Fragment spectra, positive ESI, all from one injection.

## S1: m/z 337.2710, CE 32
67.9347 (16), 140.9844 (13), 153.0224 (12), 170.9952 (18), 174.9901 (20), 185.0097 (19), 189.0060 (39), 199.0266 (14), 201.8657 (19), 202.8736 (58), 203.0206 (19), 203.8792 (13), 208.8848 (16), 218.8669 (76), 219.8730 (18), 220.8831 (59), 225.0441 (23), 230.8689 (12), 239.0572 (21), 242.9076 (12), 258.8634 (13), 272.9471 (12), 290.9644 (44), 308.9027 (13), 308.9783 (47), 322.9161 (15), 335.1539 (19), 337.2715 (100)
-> Formula: undetermined. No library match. The spectrum may be mixed. RT = 16.5 min

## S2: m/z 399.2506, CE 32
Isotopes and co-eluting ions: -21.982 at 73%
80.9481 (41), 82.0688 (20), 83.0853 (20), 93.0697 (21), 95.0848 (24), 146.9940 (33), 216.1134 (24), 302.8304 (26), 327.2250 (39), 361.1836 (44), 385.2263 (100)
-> The ion is C23H36NaO4+. Another ion of the same compound would help confirm this. RT = 16.5 min

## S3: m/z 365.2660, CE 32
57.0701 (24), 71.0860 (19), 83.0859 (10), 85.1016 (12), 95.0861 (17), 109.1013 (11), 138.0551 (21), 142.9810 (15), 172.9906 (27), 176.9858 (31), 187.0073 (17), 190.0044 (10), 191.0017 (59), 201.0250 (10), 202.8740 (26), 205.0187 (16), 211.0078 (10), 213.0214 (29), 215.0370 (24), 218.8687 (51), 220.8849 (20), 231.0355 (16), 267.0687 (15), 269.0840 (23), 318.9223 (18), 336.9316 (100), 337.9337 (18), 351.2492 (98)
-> Low-mass fragments fit 138.0551 C7H8NO2+, 109.1013 C8H13+, 95.0861 C7H11+, 85.1016 C6H13+, 83.0859 C6H11+, 71.0860 C5H11+, 57.0701 C4H9+. Formula: undetermined. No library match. The spectrum may be mixed. RT = 16.6 min

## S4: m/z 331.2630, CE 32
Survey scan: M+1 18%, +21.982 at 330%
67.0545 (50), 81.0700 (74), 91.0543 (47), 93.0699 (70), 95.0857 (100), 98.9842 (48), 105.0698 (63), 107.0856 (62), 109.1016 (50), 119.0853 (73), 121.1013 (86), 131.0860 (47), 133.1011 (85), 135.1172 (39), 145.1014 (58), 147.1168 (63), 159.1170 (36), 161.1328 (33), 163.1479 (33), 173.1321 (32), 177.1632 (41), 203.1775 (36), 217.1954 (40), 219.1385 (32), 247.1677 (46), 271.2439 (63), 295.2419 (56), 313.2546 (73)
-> Precursor loses 2 H2O to 295.2419. Tentative formulas, best first: C22H35O2+, score 0.92. Top candidate: [M+H]+ of C22H34O2. Under C22H35O2+: fragment formulas: 295.2419 C22H31+, 219.1385 C14H19O2+, 217.1954 C16H25+, 177.1632 C13H21+, 173.1321 C13H17+, 163.1479 C12H19+, 161.1328 C12H17+, 159.1170 C12H15+, 147.1168 C11H15+, 145.1014 C11H13+, 135.1172 C10H15+, 133.1011 C10H13+, 131.0860 C10H11+, 121.1013 C9H13+, 119.0853 C9H11+, 109.1016 C8H13+, 107.0856 C8H11+, 105.0698 C8H9+, 95.0857 C7H11+, 93.0699 C7H9+, 91.0543 C7H7+, 81.0700 C6H9+, 67.0545 C5H7+. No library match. RT = 16.6 min

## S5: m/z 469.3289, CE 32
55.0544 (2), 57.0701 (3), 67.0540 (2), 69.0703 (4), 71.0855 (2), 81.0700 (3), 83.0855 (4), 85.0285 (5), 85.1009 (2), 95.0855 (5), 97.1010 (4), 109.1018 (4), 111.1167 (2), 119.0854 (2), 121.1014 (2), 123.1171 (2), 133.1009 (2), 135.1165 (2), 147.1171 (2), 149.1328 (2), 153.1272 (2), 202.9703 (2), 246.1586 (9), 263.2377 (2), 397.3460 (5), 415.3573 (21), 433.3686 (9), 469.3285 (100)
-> The ion is C28H46NaO4+. Another ion of the same compound would help confirm this. (p = 0.95) The spectrum may be mixed. RT = 16.6 min.
Assigned peaks: 55.0544: C4H7+; 57.0701: C4H9+; 67.0540: C5H7+; 69.0703: C5H9+; 71.0855: C5H11+; 81.0700: C6H9+; 83.0855: C6H11+; 85.0285: C4H5O2+; 85.1009: C6H13+; 95.0855: C7H11+; 97.1010: C7H13+; 109.1018: C8H13+; 111.1167: C8H15+; 119.0854: C9H11+; 121.1014: C9H13+; 123.1171: C9H15+; 133.1009: C10H13+; 135.1165: C10H15+; 147.1171: C11H15+; 149.1328: C11H17+; 153.1272: C10H17O+; 263.2377: C18H31O+; 469.3285: C28H46NaO4+ precursor

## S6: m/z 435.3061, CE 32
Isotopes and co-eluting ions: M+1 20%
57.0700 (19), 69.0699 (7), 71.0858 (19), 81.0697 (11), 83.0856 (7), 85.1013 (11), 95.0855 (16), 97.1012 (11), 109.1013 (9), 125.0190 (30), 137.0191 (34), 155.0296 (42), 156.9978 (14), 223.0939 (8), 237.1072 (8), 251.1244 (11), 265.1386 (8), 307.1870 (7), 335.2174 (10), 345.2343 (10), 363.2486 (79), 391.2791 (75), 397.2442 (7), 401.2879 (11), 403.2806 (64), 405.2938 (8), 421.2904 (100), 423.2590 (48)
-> Precursor loses CH4O to 403.2806. Low-mass fragments fit 109.1013 C8H13+, 97.1012 C7H13+, 95.0855 C7H11+, 85.1013 C6H13+, 83.0856 C6H11+, 81.0697 C6H9+, 71.0858 C5H11+, 69.0699 C5H9+, 57.0700 C4H9+. Formula: undetermined. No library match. RT = 16.6 min

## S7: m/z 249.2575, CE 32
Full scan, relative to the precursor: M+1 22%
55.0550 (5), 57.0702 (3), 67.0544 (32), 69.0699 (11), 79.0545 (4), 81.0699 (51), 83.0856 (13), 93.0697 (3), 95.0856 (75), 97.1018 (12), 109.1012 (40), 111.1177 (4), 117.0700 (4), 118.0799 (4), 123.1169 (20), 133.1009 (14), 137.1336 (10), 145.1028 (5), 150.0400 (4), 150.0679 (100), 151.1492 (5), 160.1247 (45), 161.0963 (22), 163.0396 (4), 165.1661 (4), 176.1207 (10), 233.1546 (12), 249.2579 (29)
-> The ion is C18H33+. (p = 0.98). RT = 16.6 min.
Assigned peaks: 55.0550: C4H7+; 67.0544: C5H7+; 69.0699: C5H9+; 81.0699: C6H9+; 83.0856: C6H11+; 95.0856: C7H11+; 97.1018: C7H13+; 109.1012: C8H13+; 111.1177: C8H15+; 123.1169: C9H15+; 249.2579: C18H33+ precursor
Possible structures for C18H34O [M+H-H2O]+ (probability): octadeca-10,12-dien-9-ol, CCCCCC=CC=CC(O)CCCCCCCC (0.13); octadeca-9,12-dien-8-ol, CCCCCC=CCC=CC(O)CCCCCCC (0.11); octadeca-8,10-dien-7-ol, CCCCCCCC=CC=CC(O)CCCCCC (0.11); octadeca-7,9-dien-6-ol, CCCCCCCCC=CC=CC(O)CCCCC (0.05); something else (0.60)

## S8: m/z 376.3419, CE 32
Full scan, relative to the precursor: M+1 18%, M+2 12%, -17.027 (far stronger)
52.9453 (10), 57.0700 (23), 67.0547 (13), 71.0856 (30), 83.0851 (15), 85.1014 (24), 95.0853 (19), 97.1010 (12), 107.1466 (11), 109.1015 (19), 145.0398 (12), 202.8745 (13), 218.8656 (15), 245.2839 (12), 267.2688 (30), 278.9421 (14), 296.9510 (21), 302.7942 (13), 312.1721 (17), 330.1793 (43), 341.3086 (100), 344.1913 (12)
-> The ion is C21H46NO4+. RT = 16.6 min

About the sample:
Sample origin: Homo sapiens
MS platform: Thermo Q Exactive HF-X Orbitrap
Run type: standard
Material: NIST SRM 1950 blood plasma
This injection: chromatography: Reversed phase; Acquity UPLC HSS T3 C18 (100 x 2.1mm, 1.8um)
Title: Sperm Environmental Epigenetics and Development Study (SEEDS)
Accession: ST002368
